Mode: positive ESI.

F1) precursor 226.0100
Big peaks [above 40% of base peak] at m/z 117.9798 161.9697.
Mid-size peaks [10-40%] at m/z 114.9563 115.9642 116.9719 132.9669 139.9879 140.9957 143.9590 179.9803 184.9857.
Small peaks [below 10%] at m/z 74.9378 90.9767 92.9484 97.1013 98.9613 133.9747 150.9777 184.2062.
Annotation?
Likely inorganic or metal-containing ion. Elutes at 7.3 min.

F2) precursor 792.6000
Big peaks [above 40% of base peak] at m/z 353.3422 [C23H45O2+] 792.5971 [C44H83NNaO9+ (precursor)].
Mid-size peaks [10-40%] at m/z 57.0705 [C4H9+] 59.0497 [C3H7O+] 69.0701 [C5H9+] 71.0861 [C5H11+] 81.0701 [C6H9+] 87.0442 [C4H7O2+] 89.0599 93.0701 [C7H9+] 95.0857 [C7H11+] 97.1014 [C7H13+] 103.0755 [C5H11O2+] 107.0856 [C8H11+] 109.0651 [C7H9O+] 109.1012 [C8H13+] 119.0859 [C9H11+] 121.1014 125.0963 133.1013 145.1014 [C11H13+] 151.1121 [C10H15O+] 153.0914 [C9H13O2+] 183.1018 [C10H15O3+] 335.3307.
Small peaks [below 10%] at m/z 67.0549 [C5H7+] 83.0857 [C6H11+] 101.0599 [C5H9O2+] 105.0698 [C8H9+] 123.0806 123.1169 [C9H15+] 135.1167 [C10H15+] 163.1123 [C11H15O+] 184.0732 445.2966 447.3484 [C28H47O4+].
Which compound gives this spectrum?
Tentatively the lipid HexCer 38:2;O3 (C44H83NO9, [M+Na]+). This ion alone may not settle the call. Elutes at 7.4 min.

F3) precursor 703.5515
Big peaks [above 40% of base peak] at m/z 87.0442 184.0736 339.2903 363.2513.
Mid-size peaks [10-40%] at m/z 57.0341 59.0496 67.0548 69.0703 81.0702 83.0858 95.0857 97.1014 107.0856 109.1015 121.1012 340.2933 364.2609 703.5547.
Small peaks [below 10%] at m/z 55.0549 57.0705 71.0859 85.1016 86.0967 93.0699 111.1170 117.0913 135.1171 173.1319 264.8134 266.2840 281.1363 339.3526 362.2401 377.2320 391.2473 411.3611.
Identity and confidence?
Low-mass fragments fit 173.1319 C13H17+, 135.1171 C10H15+, 117.0913 C6H13O2+, 111.1170 C8H15+, 109.1015 C8H13+, 107.0856 C8H11+, 97.1014 C7H13+, 95.0857 C7H11+, 93.0699 C7H9+, 87.0442 C4H7O2+, 86.0967 C5H12N+, 83.0858 C6H11+, 81.0702 C6H9+, 71.0859 C5H11+, 69.0703 C5H9+, 67.0548 C5H7+, 59.0496 C3H7O+, 57.0705 C4H9+, 57.0341 C3H5O+. Elutes at 7.4 min.

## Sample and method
Organism or sample type: Homo sapiens
MS platform: Q Exactive
Material: arm skin
Method: C18 positive ESI, Q Exactive
Extract: ethanol-water (9:1)
Clinical group: healthy
Title: Amerindians UrbanizationGradient
MassIVE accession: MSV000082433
